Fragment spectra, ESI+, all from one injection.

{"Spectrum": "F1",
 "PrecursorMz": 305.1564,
 "peaks": {"137.061": [18, "C8H9O2+"], "138.063": 5, "197.049": 4, "305.156": [100, "precursor"]}}
ID: [M+Na]+ of C12H26O7, probably Hexaethylene glycol, OCCOCCOCCOCCOCCOCCO. Class: Organooxygen compounds. Another ion of the same compound would help confirm this. Estimated probability 0.87. RT = 2.3 min

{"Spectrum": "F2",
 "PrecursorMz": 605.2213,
 "peaks": {"181.050": [3, "C9H9O4+"], "322.024": 3, "365.140": 10, "445.184": 3, "605.221": [100, "precursor"]}}
ID: Ion formula probably C28H38NaO13+. This scan alone may not settle the call. Estimated probability 0.82. RT = 3.2 min

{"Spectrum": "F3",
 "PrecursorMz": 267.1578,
 "peaks": {"99.045": [1, "C5H7O2+"], "145.102": [1, "C11H13+"], "249.146": [17, "C13H22NaO3+ (loss of H2O)"], "250.153": 2, "254.112": 2, "265.144": 7, "267.157": [100, "precursor"]}}
ID: Tentatively Brassylic acid, O=C(O)CCCCCCCCCCCC(=O)O or a related isomer (C13H24O4, [M+Na]+). Estimated probability 0.54. RT = 3.4 min.
Ranked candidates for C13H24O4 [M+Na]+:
- Brassylic acid, O=C(O)CCCCCCCCCCCC(=O)O, p=0.40
- 7-Megastigmene-3,5,6,9-tetraol, CC(O)C=CC1(O)C(C)(C)CC(O)CC1(C)O, p=0.03
- other, p=0.57

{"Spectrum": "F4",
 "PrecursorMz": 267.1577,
 "peaks": {"249.148": [11, "C13H22NaO3+ (loss of H2O)"], "250.151": 1, "267.158": [100, "precursor"]}}
ID: Ion C13H24NaO4+, likely [M+Na]+ of C13H24O4; structure open. Estimated probability 0.76. RT = 3.4 min.
Ranked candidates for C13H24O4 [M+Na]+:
- Brassylic acid, O=C(O)CCCCCCCCCCCC(=O)O, p=0.26
- other, p=0.74

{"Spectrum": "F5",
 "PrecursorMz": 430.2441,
 "peaks": {"81.070": 4, "84.086": 5, "102.090": 4, "115.039": [14, "C5H7O3+"], "123.118": [16, "C9H15+"], "124.123": 5, "159.066": [34, "C7H11O4+"], "216.124": [100, "C10H18NO4+"], "217.126": 21, "227.070": [4, "C14H11O3+"], "242.138": [9, "C12H20NO4+"], "267.156": 5, "301.100": 8, "430.244": [10, "precursor"]}}
ID: [M+H]+ of C21H35NO8, probably COC(=O)CCC(=O)OCCN1C(C)(C)CC(OC(=O)CCC(=O)OC)CC1(C)C. Class: Carboxylic acids and derivatives. Estimated probability 0.78. RT = 3.4 min.
Ranked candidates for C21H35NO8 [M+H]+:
- COC(=O)CCC(=O)OCCN1C(C)(C)CC(OC(=O)CCC(=O)OC)CC1(C)C, p=0.78
- other, p=0.22

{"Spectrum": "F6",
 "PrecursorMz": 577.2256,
 "peaks": {"191.067": [3, "C9H12NaO3+"], "261.110": 3, "267.160": [3, "C15H23O4+"], "337.106": [10, "C18H18NaO5+"], "338.107": 3, "445.184": [3, "C22H30NaO8+"], "562.202": 4, "575.218": 3, "577.225": 100}}
ID: Ion formula probably C27H38NaO12+. Estimated probability 0.50. RT = 3.5 min

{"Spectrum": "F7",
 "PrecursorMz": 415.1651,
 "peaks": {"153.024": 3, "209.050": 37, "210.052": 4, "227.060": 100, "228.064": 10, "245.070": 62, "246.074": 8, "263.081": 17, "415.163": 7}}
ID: Likely metal adduct ion. This scan alone may not settle the call. Estimated probability 0.73. RT = 3.5 min

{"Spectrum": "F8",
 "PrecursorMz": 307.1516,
 "peaks": {"137.046": [8, "C4H9O5+"], "209.051": 4, "227.060": 8, "245.069": 3, "289.143": [12, "C15H22NaO4+ (loss of H2O)"], "305.139": 4, "307.152": [100, "precursor"]}}
ID: Ion formula probably C15H24NaO5+. This scan alone may not settle the call. Estimated probability 0.81. RT = 3.6 min

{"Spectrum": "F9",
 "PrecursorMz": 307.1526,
 "peaks": {"289.139": [7, "C15H22NaO4+ (loss of H2O)"], "305.136": 5, "307.153": [100, "precursor"]}}
ID: Ion formula probably C15H24NaO5+. This scan alone may not settle the call. Estimated probability 0.76. RT = 3.6 min

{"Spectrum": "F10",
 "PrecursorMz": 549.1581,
 "peaks": {"220.035": 3, "233.080": 14, "249.043": [4, "C5H13O11+"], "337.105": [84, "C18H18NaO5+"], "338.110": 14, "549.157": [100, "precursor"]}}
ID: Tentatively COc1cc(C(=O)OCC2OC(Oc3cc(OC)c(OC)c(OC)c3)C(O)C(O)C2O)cc(OC)c1O or a related isomer (C24H30O13, [M+Na]+). Another ion of the same compound would help confirm this. Estimated probability 0.50. RT = 3.7 min

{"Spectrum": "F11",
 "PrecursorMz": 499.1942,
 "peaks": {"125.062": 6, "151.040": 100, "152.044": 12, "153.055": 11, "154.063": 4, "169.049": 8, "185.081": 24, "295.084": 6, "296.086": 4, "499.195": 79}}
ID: Fragments with one fitting formula: 125.062 C7H9O2+. Tentative formulas, best first: C25H32NaO9+, score 0.17. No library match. RT = 3.8 min

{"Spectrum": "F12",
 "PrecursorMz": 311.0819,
 "peaks": {"92.051": [18, "C6H6N+"], "108.046": [39, "C6H6NO+"], "127.052": 4, "141.055": [4, "C7H9O3+"], "154.062": [11, "C6H8N3O2+"], "155.070": [7, "C8H11O3+"], "156.012": [41, "C6H6NO2S+"], "156.078": [100, "C6H10N3O2+"], "157.081": 8, "173.059": 9, "218.024": [10, "C6H8N3O4S+ (loss of C6H7N)"], "230.081": 5, "245.104": [11, "C12H13N4O2+ (loss of H2O2S)"], "311.081": [17, "precursor"]}}
ID: [M+H]+ of C12H14N4O4S, probably Sulfadimethoxine, COc1cc(NS(=O)(=O)c2ccc(N)cc2)nc(OC)n1. Class: Benzene and substituted derivatives. Estimated probability 0.79. RT = 3.9 min.
Ranked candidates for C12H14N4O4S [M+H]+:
- Sulfadimethoxine, COc1cc(NS(=O)(=O)c2ccc(N)cc2)nc(OC)n1, p=0.79
- sulphamoprine, COc1cc(OC)nc(NS(=O)(=O)c2ccc(N)cc2)n1, p=0.09
- Sulfadoxine, COc1ncnc(NS(=O)(=O)c2ccc(N)cc2)c1OC, p=0.05
- other, p=0.07

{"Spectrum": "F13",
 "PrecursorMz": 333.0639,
 "peaks": {"108.047": 2, "149.060": [4, "C9H9O2+"], "173.047": 4, "177.052": [3, "C8H10NaO3+"], "240.001": 3, "333.063": [100, "precursor"]}}
ID: Composition C12H14N4NaO4S+; not identified further. Class: Benzene and substituted derivatives. Another ion of the same compound would help confirm this. Estimated probability 0.97. RT = 3.9 min

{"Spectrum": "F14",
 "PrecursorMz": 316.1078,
 "peaks": {"105.034": [33, "C7H5O+"], "106.037": 6, "149.061": 100, "150.062": 11, "182.997": 10, "201.004": 5, "207.080": 5, "227.061": 6, "250.084": 5}}
ID: Ion formula probably C19H16FNNaO+. Another ion of the same compound would help confirm this. Estimated probability 0.53. RT = 4.1 min

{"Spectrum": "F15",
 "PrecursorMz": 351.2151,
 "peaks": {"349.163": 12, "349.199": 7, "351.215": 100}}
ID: Ion formula probably C18H32NaO5+. RT = 4.2 min

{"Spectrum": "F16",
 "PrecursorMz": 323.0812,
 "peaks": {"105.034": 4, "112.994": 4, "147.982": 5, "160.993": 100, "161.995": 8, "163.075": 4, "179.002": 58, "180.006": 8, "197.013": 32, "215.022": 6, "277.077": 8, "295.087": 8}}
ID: Likely metal adduct ion. Estimated probability 0.71. RT = 4.6 min

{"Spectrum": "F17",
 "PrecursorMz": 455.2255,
 "peaks": {"97.103": [2, "C7H13+"], "125.097": [5, "C8H13O+"], "143.109": 1, "171.103": [10, "C9H15O3+"], "172.106": 1, "189.112": [2, "C9H17O4+"], "211.095": 25, "212.100": 4, "227.059": 1, "227.128": 1, "245.068": [1, "C10H13O7+"], "245.138": 8, "246.142": 2, "267.120": [20, "C12H20NaO5+"], "268.122": 4, "283.083": 1, "285.129": [2, "C12H22NaO6+"], "301.097": 1, "452.275": 1, "453.284": 2, "455.226": [100, "precursor"]}}
ID: Ion formula probably C21H36NaO9+. RT = 4.8 min

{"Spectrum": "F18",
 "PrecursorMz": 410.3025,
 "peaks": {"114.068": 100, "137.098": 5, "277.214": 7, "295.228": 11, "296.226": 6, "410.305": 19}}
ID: Tentative formulas, best first: C22H40N3O4+, score 0.19. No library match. RT = 5.1 min

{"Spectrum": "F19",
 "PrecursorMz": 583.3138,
 "peaks": {"171.106": 2, "183.100": 4, "197.081": 3, "211.093": [4, "C9H16NaO4+"], "213.122": 2, "227.126": 5, "375.010": 2, "395.203": 19, "409.221": 10, "410.228": 2, "423.200": [7, "C20H32NaO8+"], "424.202": 3, "437.212": [3, "C21H34NaO8+"], "558.022": 2, "581.332": 4, "583.309": [100, "precursor"]}}
ID: Ion formula probably C28H48NaO11+. RT = 5.5 min

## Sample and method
Species: Homo sapiens
MS platform: maXis
This injection: method: C18 RP-UHPLC, positive, Bruker maXis Impact; treatment: before probiotic supplement; clinical group: pregnant; material: vaginal swab
Dataset: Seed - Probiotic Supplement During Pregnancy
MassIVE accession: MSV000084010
